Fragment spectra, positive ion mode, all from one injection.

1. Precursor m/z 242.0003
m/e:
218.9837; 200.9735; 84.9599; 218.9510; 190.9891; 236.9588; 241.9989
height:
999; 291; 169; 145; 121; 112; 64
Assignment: Reads as inorganic or metal-containing ion. (p = 0.80).

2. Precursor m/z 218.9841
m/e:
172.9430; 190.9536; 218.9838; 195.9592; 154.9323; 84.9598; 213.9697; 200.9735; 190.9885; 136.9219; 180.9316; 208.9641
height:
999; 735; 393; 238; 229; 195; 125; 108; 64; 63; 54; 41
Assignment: Reads as inorganic or metal-containing ion. (p = 0.80).

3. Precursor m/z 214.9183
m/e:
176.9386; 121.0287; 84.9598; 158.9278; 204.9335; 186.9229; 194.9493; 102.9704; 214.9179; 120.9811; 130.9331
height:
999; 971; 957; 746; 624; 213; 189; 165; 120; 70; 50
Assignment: Reads as inorganic or metal-containing ion. (p = 0.80).

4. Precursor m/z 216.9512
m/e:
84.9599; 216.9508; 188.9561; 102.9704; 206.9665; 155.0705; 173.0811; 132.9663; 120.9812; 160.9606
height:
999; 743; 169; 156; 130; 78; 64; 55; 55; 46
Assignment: Reads as inorganic or metal-containing ion. (p = 0.80).

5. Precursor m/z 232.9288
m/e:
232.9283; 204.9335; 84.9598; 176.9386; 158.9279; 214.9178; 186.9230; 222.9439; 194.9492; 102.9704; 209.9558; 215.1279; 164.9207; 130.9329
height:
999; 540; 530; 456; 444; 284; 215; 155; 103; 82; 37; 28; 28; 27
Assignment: Reads as inorganic or metal-containing ion. (p = 0.80).

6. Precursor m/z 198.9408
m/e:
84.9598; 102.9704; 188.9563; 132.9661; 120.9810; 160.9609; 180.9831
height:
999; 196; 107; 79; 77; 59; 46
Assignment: Reads as inorganic or metal-containing ion. (p = 0.80).

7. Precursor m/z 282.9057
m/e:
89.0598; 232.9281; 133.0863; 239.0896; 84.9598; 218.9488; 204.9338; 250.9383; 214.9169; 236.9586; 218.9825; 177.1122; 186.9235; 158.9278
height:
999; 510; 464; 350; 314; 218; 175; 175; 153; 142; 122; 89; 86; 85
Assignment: Reads as inorganic or metal-containing ion. (p = 0.80).

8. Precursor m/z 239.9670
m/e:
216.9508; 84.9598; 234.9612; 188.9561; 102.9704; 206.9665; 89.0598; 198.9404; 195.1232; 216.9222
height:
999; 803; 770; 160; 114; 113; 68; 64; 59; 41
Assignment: Reads as inorganic or metal-containing ion. (p = 0.80).

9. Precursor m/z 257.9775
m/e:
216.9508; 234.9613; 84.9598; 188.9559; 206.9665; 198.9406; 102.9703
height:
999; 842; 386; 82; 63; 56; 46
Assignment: Reads as inorganic or metal-containing ion. (p = 0.80).

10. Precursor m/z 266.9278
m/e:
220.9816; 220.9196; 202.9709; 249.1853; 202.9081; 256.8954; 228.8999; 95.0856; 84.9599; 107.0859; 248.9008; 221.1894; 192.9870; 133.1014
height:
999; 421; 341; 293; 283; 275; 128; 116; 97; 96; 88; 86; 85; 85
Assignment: Reads as inorganic or metal-containing ion. This scan alone may not settle the call. (p = 0.75).

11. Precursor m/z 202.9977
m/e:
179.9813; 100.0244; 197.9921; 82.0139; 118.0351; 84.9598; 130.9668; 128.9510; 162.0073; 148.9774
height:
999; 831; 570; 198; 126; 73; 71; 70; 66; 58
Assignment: Likely magnesium adduct ion: MgC4H7N2O4S+. (p = 0.50).

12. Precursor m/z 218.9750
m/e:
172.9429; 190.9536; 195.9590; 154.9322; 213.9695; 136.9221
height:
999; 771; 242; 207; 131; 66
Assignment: Reads as inorganic or metal-containing ion. (p = 0.80).

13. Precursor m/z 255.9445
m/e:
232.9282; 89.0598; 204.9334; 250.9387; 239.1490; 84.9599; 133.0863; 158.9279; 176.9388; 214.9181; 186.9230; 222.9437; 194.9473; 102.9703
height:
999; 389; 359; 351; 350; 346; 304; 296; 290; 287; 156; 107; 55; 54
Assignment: Reads as inorganic or metal-containing ion. (p = 0.80).

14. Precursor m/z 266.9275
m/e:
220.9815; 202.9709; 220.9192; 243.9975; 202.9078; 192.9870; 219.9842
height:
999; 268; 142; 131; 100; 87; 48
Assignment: Reads as inorganic or metal-containing ion. (p = 0.80).

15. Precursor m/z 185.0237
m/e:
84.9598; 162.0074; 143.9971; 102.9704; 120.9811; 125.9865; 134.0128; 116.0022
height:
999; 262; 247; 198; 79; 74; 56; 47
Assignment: Likely calcium adduct ion: CaC5H9N2O3+. (p = 0.93).

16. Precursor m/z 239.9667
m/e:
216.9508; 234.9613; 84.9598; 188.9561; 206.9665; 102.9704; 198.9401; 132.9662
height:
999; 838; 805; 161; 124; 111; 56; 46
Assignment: Reads as inorganic or metal-containing ion. (p = 0.80).

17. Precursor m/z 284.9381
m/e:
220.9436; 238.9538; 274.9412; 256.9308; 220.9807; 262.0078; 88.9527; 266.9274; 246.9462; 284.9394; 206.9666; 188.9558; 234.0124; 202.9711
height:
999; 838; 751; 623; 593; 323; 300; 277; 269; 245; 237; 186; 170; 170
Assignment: Reads as inorganic or metal-containing ion. (p = 0.80).

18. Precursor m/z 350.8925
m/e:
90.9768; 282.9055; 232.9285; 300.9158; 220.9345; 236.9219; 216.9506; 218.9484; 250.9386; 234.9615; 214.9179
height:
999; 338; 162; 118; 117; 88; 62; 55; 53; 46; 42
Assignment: Reads as inorganic or metal-containing ion. (p = 0.80).

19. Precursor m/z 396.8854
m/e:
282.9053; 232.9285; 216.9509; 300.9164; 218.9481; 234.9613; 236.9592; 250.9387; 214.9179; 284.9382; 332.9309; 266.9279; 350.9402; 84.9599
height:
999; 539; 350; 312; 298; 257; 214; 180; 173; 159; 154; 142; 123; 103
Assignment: Reads as inorganic or metal-containing ion. (p = 0.80).

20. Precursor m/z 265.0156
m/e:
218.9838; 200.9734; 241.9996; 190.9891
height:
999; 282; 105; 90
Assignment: Reads as metal adduct ion. (p = 0.66).

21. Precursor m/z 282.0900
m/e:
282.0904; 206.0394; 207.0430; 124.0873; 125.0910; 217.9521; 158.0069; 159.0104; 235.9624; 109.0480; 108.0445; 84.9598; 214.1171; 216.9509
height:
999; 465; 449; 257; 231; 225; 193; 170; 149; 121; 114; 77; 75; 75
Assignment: Low-mass fragments fit 124.0873 C6H10N3+, 108.0445 C6H6NO+. No confident formula. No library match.

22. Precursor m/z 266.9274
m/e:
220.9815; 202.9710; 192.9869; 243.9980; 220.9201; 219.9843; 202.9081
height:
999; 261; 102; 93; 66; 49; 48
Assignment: Reads as inorganic or metal-containing ion. (p = 0.80).

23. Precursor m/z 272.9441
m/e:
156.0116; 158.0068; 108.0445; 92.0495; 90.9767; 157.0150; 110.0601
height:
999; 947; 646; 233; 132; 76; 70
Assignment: Reads as inorganic or metal-containing ion. This scan alone may not settle the call. (p = 0.78).

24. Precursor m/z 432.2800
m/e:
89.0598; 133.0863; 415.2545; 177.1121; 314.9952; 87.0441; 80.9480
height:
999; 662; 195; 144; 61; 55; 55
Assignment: [M+NH4]+ of C18H38O10, probably Nonaethylene glycol, OCCOCCOCCOCCOCCOCCOCCOCCOCCO. Likely class: Organooxygen compounds. (p = 0.87).
Assigned peaks: 87.0441: C4H7O2+; 89.0598: C4H9O2+; 133.0863: C6H13O3+; 177.1121: C8H17O4+; 415.2545: C18H39O10+ loss of NH3
Chance of each structure for C18H38O10 [M+NH4]+: Nonaethylene glycol, OCCOCCOCCOCCOCCOCCOCCOCCOCCO (87%); not listed (13%)

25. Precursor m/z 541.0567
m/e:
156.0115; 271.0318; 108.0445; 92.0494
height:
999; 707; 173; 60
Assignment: The ion at 271.0318 would be the monomer if this is a proton-bound dimer. Low-mass fragments fit 108.0445 C6H6NO+, 92.0494 C6H6N+. No confident formula. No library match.

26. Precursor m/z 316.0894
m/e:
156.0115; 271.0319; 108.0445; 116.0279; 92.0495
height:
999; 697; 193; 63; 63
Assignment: Losses from the precursor: C2H7N to 271.0319. Low-mass fragments fit 108.0445 C6H6NO+, 92.0495 C6H6N+. No confident formula. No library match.

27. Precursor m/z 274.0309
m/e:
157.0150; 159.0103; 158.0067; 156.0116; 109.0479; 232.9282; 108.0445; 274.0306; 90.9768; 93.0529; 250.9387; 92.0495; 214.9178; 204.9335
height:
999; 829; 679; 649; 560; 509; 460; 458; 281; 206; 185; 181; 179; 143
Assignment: Low-mass fragments fit 108.0445 C6H6NO+, 92.0495 C6H6N+. No confident formula. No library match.

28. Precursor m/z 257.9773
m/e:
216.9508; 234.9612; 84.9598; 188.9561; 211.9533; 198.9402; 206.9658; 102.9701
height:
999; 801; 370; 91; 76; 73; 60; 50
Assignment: Reads as inorganic or metal-containing ion. (p = 0.80).

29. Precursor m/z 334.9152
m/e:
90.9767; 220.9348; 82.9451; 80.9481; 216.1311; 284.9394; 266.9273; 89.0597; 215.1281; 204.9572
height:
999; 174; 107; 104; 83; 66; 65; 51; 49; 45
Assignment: Reads as inorganic or metal-containing ion. (p = 0.80).

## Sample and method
Acquired on: Q Exactive
Preparation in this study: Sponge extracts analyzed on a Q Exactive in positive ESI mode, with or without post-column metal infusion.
Run type: pooled QC
Method: positive mode, V/Ca/Mg infusion
Project: 06102022 QE pos-mode
Keywords: sponge, metal, halogen
